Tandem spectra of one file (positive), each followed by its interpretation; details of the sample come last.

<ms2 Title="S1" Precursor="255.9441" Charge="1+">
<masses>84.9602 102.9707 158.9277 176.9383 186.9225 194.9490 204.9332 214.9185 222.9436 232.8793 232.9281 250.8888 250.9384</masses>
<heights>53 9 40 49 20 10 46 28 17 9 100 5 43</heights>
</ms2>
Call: Reads as inorganic or metal-containing ion. Observed at 0.7 min.

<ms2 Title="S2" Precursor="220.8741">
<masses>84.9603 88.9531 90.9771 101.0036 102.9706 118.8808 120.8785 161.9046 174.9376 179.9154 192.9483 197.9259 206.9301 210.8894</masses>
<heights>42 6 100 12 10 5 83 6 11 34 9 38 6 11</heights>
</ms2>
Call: Reads as inorganic or metal-containing ion. Observed at 0.7 min.

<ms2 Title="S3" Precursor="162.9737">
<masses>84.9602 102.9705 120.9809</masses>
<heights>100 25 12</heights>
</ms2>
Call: Reads as inorganic or metal-containing ion. Observed at 0.7 min.

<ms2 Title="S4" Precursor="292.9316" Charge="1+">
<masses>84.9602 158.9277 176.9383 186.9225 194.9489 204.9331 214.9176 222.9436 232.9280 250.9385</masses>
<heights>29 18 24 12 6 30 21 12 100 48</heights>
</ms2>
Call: Reads as inorganic or metal-containing ion. Observed at 0.7 min.

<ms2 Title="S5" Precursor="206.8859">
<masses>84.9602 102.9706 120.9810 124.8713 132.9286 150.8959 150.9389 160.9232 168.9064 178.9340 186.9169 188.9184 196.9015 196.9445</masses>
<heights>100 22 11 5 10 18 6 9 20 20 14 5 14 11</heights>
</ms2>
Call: Reads as inorganic or metal-containing ion. Observed at 0.7 min.

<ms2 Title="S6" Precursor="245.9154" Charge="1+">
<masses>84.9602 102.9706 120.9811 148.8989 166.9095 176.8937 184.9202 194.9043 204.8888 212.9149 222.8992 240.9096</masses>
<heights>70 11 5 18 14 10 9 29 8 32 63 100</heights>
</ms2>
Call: Reads as inorganic or metal-containing ion. Observed at 0.7 min.

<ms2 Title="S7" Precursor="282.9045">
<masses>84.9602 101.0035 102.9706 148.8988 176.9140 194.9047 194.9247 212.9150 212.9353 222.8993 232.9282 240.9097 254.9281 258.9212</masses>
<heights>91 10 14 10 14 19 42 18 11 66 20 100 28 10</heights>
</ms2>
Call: Reads as inorganic or metal-containing ion. Observed at 0.7 min.

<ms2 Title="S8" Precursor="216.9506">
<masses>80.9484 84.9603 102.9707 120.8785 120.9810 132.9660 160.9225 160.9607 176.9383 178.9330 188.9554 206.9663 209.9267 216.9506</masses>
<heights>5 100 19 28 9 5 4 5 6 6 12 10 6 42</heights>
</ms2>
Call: Reads as inorganic or metal-containing ion. Observed at 0.7 min.

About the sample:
Source given for the study: environmental samples
Acquired on: Q Exactive
Study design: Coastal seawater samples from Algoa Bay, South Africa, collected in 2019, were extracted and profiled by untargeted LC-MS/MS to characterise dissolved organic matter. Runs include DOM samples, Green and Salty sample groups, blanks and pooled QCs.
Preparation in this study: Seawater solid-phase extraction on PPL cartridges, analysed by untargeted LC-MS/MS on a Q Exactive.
Material: coastal sea water DOM
Extract: PPL solid-phase extraction
Study: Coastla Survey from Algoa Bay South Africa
